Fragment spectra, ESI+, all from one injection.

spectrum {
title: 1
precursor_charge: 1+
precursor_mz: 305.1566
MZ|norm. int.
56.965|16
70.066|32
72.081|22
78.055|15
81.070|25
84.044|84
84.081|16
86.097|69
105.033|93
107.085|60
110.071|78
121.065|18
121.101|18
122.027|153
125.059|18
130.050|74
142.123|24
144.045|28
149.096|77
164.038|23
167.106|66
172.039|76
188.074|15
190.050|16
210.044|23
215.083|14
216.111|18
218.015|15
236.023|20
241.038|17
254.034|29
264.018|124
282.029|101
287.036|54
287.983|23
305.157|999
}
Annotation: Fragments with one fitting formula: 149.096 C10H13O+, 130.050 C5H8NO3+, 121.101 C9H13+, 121.065 C8H9O+, 110.071 C5H8N3+, 107.085 C8H11+, 86.097 C5H12N+, 84.081 C5H10N+, 84.044 C4H6NO+, 81.070 C6H9+, 78.055 C2H8NO2+, 72.081 C4H10N+, 70.066 C4H8N+. Elutes at 1.7 min.

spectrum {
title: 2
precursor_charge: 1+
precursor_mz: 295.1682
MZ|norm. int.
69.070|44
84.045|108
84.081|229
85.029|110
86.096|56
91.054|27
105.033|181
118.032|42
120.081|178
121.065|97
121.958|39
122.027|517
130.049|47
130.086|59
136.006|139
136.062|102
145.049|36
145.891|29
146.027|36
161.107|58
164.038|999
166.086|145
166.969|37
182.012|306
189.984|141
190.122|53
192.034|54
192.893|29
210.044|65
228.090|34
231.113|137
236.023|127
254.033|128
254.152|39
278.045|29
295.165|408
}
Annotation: Fragments with one fitting formula: 161.107 C10H13N2+, 136.062 C5H6N5+, 130.086 C6H12NO2+, 121.065 C8H9O+, 120.081 C8H10N+, 86.096 C5H12N+, 85.029 C4H5O2+, 84.081 C5H10N+, 84.045 C4H6NO+. Elutes at 1.7 min.

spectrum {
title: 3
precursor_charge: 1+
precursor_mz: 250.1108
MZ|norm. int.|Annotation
69.070|135|C5H9+ loss of C5H11NO4S
76.022|97|C2H6NS+ loss of C8H14O4
86.990|32|
88.039|333|C3H6NO2+ loss of C7H14O2S
105.001|42|C3H5O2S+ loss of C7H15NO2
105.033|36|
118.032|95|C4H8NOS+ loss of C6H12O3
120.044|244|C7H6NO+ loss of C3H14O3S
122.027|999|C3H8NO2S+ loss of C7H12O2
146.027|77|C5H8NO2S+ loss of C5H12O2
146.060|97|C9H8NO+ loss of CH12O3S
147.055|533|
164.016|47|
164.038|500|C5H10NO3S+ loss of C5H10O
174.056|20|
177.048|20|
178.032|74|
186.022|68|
205.043|84|
}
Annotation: Ion formula probably C10H20NO4S+. Class: Carboxylic acids and derivatives. Elutes at 1.7 min.
Structure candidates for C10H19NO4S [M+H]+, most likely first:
0.44 N-acetylfelinine*, CC(=O)NC(CSC(C)(C)CCO)C(=O)O
0.56 none of these

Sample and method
Source: Mus musculus
Mass spectrometer: Q Exactive
Method: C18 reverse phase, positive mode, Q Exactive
Treatment: sleep deprivation
Extract: methanol-water (4:1)
Material: serum
Strain: C57BL/6N
Dataset: ONR Primary - plasma
Tags: sleep, GNPS, plasma, metabolomics
